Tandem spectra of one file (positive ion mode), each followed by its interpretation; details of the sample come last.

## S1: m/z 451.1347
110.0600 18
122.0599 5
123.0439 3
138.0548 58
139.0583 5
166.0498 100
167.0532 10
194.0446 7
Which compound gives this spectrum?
Ion formula probably C20H23N2O10+. Confidence 0.72. tR 2.1 min.
Fragment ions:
  194.0446 C9H8NO4+
  166.0498 C8H8NO3+
  138.0548 C7H8NO2+
  122.0599 C7H8NO+
  110.0600 C6H8NO+
Candidates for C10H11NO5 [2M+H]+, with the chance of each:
  0.30 HDMBOA, COc1ccc2c(c1)OC(O)C(=O)N2OC
  0.14 4-hydroxy-2,7-dimethoxy-1,4-benzoxazin-3-one, COc1ccc2c(c1)OC(OC)C(=O)N2O
  0.56 something else

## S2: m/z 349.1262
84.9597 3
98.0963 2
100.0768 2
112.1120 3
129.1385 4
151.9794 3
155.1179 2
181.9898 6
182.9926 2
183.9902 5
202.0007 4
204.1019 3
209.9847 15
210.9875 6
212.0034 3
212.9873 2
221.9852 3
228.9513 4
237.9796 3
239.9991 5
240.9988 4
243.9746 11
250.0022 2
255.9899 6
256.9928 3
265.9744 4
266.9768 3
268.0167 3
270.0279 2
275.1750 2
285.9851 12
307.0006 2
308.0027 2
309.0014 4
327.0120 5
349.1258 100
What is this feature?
Ion formula probably C16H22NaO7+. This ion alone may not settle the call. tR 2.1 min.

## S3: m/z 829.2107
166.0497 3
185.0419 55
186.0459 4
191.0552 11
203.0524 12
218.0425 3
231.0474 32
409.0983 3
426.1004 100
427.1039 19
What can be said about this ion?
Ion formula probably C32H42N2NaO22+. Confidence 0.54. tR 2.0 min.
Fragment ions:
  426.1004 C16H21NNaO11+
  231.0474 C7H12NaO7+
  203.0524 C6H12NaO6+
  191.0552 C7H11O6+
  185.0419 C6H10NaO5+

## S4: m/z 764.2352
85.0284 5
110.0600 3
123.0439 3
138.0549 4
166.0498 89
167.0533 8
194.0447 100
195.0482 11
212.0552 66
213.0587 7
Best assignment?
[2M+NH4]+ of C15H19NO10; a weak lead is DIMBOA + O-Hex, COc1ccc2c(c1)OC(OC1OC(CO)C(O)C(O)C1O)C(=O)N2O or something close to it. This ion alone may not settle the call. Confidence 0.50. tR 2.0 min.
Fragment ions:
  212.0552 C9H10NO5+
  194.0447 C9H8NO4+
  166.0498 C8H8NO3+
  138.0549 C7H8NO2+
  85.0284 C4H5O2+

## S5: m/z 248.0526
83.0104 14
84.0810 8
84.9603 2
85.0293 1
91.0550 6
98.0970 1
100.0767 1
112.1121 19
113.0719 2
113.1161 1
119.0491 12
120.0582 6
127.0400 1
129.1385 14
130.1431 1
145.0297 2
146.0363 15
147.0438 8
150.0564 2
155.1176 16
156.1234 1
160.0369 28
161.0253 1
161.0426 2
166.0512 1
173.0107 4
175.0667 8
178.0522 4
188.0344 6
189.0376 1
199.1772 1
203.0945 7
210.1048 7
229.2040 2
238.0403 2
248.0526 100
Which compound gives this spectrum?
Ion formula C10H11NNaO5+; adduct and structure open. This ion alone may not settle the call. tR 2.1 min.

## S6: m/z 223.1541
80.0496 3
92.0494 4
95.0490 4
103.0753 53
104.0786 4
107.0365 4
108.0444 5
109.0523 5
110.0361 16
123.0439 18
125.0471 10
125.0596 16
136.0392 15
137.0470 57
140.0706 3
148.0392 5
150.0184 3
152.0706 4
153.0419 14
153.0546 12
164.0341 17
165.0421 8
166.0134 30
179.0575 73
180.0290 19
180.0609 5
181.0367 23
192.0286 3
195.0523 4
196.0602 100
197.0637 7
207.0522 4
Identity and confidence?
Ion formula C10H23O5+; adduct and structure open. Some main peaks are unassigned, so the spectrum may be mixed. tR 2.0 min.

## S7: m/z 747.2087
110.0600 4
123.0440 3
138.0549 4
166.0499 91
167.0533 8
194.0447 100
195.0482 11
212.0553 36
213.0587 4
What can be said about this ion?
Ion formula probably C30H39N2O20+. Likely class: Organooxygen compounds. Confidence 0.88. tR 2.0 min.
Fragment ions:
  212.0553 C9H10NO5+
  194.0447 C9H8NO4+
  166.0499 C8H8NO3+
  138.0549 C7H8NO2+
  110.0600 C6H8NO+
Candidates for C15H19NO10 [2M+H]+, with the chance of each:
  0.30 DIMBOA + O-Hex, COc1ccc2c(c1)OC(OC1OC(CO)C(O)C(O)C1O)C(=O)N2O
  0.70 something else

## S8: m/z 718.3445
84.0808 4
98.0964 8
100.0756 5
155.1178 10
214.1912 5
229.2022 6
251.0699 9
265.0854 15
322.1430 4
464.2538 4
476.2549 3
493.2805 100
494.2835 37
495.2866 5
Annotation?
Small ions: 98.0964 C6H12N+. No formula scored well. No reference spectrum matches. tR 2.1 min.

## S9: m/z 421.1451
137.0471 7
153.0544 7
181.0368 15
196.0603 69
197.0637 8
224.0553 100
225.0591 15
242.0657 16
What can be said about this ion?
Likely COc1ccc2c(c1OC)OC(OC1OC(CO)C(O)C(O)C1O)C(=O)N2O or a close isomer (C16H21NO11, [M+NH4]+). Likely class: Organooxygen compounds. Confidence 0.72. tR 2.0 min.
Fragment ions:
  242.0657 C10H12NO6+
  224.0553 C10H10NO5+
  196.0603 C9H10NO4+
  181.0368 C8H7NO4+•
  153.0544 C8H9O3+
Candidates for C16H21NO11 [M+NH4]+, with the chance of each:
  0.72 COc1ccc2c(c1OC)OC(OC1OC(CO)C(O)C(O)C1O)C(=O)N2O
  0.28 something else

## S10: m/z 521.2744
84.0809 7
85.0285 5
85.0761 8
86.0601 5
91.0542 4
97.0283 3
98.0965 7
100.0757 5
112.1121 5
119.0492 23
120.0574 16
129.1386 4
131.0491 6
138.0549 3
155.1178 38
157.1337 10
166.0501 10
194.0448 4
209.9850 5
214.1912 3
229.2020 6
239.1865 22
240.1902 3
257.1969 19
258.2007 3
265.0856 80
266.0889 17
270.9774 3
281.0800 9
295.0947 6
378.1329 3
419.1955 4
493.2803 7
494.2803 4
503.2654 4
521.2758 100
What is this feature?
Ion formula probably C29H37N4O5+. Confidence 0.63. tR 2.1 min.
Fragment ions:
  521.2758 C29H37N4O5+ (precursor)
  503.2654 C29H35N4O4+
  493.2803 C28H37N4O4+
  419.1955 C25H27N2O4+
  378.1329 C22H20NO5+
  281.0800 C17H13O4+
  265.0856 C17H13O3+
  257.1969 C12H25N4O2+
  239.1865 C12H23N4O+
  229.2020 C11H25N4O+
  214.1912 C11H24N3O+
  194.0448 C9H8NO4+
  166.0501 C8H8NO3+
  157.1337 C8H17N2O+
  155.1178 C8H15N2O+
  138.0549 C7H8NO2+
  131.0491 C9H7O+
  129.1386 C7H17N2+
  120.0574 C8H8O+•
  119.0492 C8H7O+
  112.1121 C7H14N+
  100.0757 C5H10NO+
  98.0965 C6H12N+
  91.0542 C7H7+
  86.0601 C4H8NO+
  85.0761 C4H9N2+
  85.0285 C4H5O2+
  84.0809 C5H10N+

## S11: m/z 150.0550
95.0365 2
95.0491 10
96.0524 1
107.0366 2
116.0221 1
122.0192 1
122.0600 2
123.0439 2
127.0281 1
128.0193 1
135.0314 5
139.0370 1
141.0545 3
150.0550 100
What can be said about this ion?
C8H8NO2+; most likely C8H7NO2 as [M+H]+. No structure assigned. Confidence 0.87. tR 2.1 min.
Fragment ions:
  150.0550 C8H8NO2+ (precursor)
  135.0314 C7H5NO2+•
  123.0439 C7H7O2+
  122.0600 C7H8NO+
  107.0366 C6H5NO+•
  95.0491 C6H7O+
  95.0365 C5H5NO+•

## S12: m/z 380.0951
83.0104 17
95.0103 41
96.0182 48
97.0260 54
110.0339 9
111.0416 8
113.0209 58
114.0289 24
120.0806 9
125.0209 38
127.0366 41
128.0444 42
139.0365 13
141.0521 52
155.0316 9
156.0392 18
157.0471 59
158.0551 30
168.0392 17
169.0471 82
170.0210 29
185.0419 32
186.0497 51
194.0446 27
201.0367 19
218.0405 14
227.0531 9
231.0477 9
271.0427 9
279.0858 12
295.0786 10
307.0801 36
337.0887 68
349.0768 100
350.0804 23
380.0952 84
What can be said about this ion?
C15H19NNaO9+; most likely C15H19NO9 as [M+Na]+. No structure assigned. Confidence 0.80. tR 2.1 min.
Fragment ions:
  380.0952 C15H19NNaO9+ (precursor)
  349.0768 C14H16NNaO8+•
  337.0887 C14H18NaO8+
  295.0786 C12H16NaO7+
  279.0858 C14H15O6+
  271.0427 C9H12NaO8+
  231.0477 C7H12NaO7+
  227.0531 C8H12NaO6+
  201.0367 C6H10NaO6+
  194.0446 C9H8NO4+
  185.0419 C6H10NaO5+
  170.0210 C8H5NNaO2+
  169.0471 C6H10NaO4+
  157.0471 C5H10NaO4+
  155.0316 C5H8NaO4+
  141.0521 C5H10NaO3+
  139.0365 C5H8NaO3+
  127.0366 C4H8NaO3+
  125.0209 C4H6NaO3+
  120.0806 C8H10N+
  113.0209 C3H6NaO3+
  111.0416 C4H8NaO2+
  97.0260 C3H6NaO2+
  95.0103 C3H4NaO2+
  83.0104 C2H4NaO2+
Candidates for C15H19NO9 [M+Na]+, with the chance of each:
  0.45 CON1C(=O)C(OC2OC(CO)C(O)C(O)C2O)Oc2ccccc21
  0.55 something else

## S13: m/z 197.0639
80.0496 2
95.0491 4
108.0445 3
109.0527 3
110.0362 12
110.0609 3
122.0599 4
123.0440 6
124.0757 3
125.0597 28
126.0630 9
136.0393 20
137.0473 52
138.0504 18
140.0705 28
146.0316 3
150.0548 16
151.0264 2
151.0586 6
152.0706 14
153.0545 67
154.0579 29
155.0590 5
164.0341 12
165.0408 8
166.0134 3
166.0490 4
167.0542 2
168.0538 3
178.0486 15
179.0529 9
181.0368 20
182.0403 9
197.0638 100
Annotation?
C9H10NO4+; most likely C9H9NO4 as [M+H]+. No structure assigned. The selected precursor is its M+1 isotope peak. Confidence 0.91. tR 2.0 min.

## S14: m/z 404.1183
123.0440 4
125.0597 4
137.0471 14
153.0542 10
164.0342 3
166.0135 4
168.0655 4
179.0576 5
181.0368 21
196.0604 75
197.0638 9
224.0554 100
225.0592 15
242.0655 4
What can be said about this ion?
[M+H]+ of C16H21NO11; a weak lead is COc1ccc2c(c1OC)OC(OC1OC(CO)C(O)C(O)C1O)C(=O)N2O or something close to it. Likely class: Organooxygen compounds. Confidence 0.58. tR 2.0 min.
Fragment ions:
  242.0655 C10H12NO6+
  224.0554 C10H10NO5+
  196.0604 C9H10NO4+
  181.0368 C8H7NO4+•
  153.0542 C8H9O3+
  137.0471 C7H7NO2+•
Candidates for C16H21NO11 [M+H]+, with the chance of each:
  0.58 COc1ccc2c(c1OC)OC(OC1OC(CO)C(O)C(O)C1O)C(=O)N2O
  0.03 COc1cc2c(cc1OC)N(O)C(=O)C(OC1OC(CO)C(O)C(O)C1O)O2 (in silico)
  0.39 something else

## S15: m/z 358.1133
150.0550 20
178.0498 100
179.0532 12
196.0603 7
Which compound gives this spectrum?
Likely HMBOA + O-Hex, COc1ccc2c(c1)OC(OC1OC(CO)C(O)C(O)C1O)C(=O)N2 or a close isomer (C15H19NO9, [M+H]+). Confidence 0.75. tR 1.9 min.
Fragment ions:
  196.0603 C9H10NO4+
  178.0498 C9H8NO3+
  150.0550 C8H8NO2+
Candidates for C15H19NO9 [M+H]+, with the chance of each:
  0.75 HMBOA + O-Hex, COc1ccc2c(c1)OC(OC1OC(CO)C(O)C(O)C1O)C(=O)N2
  0.03 COc1ccc2c(c1)OC(C1OC(CO)C(O)C(O)C1O)C(=O)N2O
  0.22 something else

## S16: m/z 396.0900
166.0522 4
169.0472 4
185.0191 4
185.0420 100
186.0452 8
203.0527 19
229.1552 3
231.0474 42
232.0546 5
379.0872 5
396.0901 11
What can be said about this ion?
Likely DIMBOA + O-Hex, COc1ccc2c(c1)OC(OC1OC(CO)C(O)C(O)C1O)C(=O)N2O or a close isomer (C15H19NO10, [M+Na]+). Confidence 0.83. tR 2.1 min.
Fragment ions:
  396.0901 C15H19NNaO10+ (precursor)
  231.0474 C7H12NaO7+
  203.0527 C6H12NaO6+
  185.0420 C6H10NaO5+
Candidates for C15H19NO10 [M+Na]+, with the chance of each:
  0.83 DIMBOA + O-Hex, COc1ccc2c(c1)OC(OC1OC(CO)C(O)C(O)C1O)C(=O)N2O
  0.17 something else

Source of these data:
Sample origin: Zea mays
MS platform: Q-Exactive
Preparation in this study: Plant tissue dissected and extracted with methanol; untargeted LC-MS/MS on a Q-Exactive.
Treatment: untreated control
Extract: methanol
Material: corn plant tissue
Study: Corn-Bacillus Interaction V
Tags: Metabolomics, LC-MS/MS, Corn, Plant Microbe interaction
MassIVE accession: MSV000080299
